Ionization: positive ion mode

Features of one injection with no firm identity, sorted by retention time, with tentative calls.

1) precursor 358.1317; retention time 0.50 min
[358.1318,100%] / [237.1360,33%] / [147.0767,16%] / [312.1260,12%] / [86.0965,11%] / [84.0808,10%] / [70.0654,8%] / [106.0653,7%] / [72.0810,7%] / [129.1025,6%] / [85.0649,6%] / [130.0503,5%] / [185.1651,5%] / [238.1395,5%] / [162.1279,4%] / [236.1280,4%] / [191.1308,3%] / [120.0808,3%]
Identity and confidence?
Neutral losses: CH2O2 to 312.1260. Fragments with one fitting formula: 147.0767 C5H11N2O3+, 86.0965 C5H12N+, 84.0808 C5H10N+. Possible markers: 86.0965 (leucine or isoleucine immonium), 84.0808 (lysine or pipecolate immonium). Formula candidates: C18H21N3O3P+, score 0.11. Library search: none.

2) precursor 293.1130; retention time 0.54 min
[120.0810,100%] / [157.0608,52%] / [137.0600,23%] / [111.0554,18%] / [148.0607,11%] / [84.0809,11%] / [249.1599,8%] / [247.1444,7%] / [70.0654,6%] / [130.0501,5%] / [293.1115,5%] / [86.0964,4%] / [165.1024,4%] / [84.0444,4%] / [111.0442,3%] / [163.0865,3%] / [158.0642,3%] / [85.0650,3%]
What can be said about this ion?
Best ion formula, uncertain: C14H17N2O5+.

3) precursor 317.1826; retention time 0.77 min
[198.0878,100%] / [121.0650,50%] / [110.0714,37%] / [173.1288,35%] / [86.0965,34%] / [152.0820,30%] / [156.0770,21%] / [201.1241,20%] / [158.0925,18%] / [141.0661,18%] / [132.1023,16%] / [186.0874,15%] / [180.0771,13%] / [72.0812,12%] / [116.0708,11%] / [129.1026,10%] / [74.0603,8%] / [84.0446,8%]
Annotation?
Ion C13H25N4O5+, likely [M+H]+ of C13H24N4O5; structure open. A better scan would help confirm this.

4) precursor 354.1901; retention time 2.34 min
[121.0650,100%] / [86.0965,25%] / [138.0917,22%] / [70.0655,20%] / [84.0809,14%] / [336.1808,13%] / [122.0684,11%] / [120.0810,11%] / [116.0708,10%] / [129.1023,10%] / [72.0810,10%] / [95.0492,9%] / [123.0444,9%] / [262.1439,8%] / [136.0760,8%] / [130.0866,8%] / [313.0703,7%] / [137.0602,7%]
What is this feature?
Neutral losses: H2O to 336.1808. Ion C18H28NO6+, likely [M+H]+ of C18H27NO6; structure open. Class: Phenols.

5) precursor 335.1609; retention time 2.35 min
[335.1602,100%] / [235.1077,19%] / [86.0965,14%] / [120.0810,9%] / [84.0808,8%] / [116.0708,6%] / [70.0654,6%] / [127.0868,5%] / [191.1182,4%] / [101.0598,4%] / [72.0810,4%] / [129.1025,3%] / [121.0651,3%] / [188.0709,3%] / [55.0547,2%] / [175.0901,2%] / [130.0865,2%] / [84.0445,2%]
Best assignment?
Best ion formula, uncertain: C17H23N2O5+. Another ion of the same compound would help confirm this.

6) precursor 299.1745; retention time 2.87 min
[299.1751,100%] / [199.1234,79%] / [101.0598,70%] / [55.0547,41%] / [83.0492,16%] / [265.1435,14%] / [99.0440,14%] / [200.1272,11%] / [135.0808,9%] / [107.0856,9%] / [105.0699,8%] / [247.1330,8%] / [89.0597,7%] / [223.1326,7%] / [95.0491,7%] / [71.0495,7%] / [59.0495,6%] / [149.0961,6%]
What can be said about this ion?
Fragments with one fitting formula: 101.0598 C5H9O2+, 83.0492 C5H7O+, 55.0547 C4H7+. Formula candidates: C18H23N2O2+, score 0.14. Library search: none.

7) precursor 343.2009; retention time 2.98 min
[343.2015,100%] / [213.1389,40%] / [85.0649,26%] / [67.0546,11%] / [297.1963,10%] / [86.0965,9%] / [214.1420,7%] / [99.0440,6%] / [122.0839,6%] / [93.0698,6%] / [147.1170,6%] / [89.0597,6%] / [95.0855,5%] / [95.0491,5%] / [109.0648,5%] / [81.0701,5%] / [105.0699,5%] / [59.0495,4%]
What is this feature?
Neutral losses: CH2O2 to 297.1963. Fragments with one fitting formula: 86.0965 C5H12N+, 85.0649 C5H9O+, 67.0546 C5H7+. Possible markers: 86.0965 (leucine or isoleucine immonium). No formula scored well. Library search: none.

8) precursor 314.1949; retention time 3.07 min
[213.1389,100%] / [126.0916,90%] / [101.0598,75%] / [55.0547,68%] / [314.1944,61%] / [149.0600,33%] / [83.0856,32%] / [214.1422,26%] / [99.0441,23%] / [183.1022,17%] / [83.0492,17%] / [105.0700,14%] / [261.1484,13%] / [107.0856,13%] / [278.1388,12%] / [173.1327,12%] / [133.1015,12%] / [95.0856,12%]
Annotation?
Fragments with one fitting formula: 126.0916 C7H12NO+, 101.0598 C5H9O2+, 55.0547 C4H7+. No formula scored well. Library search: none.
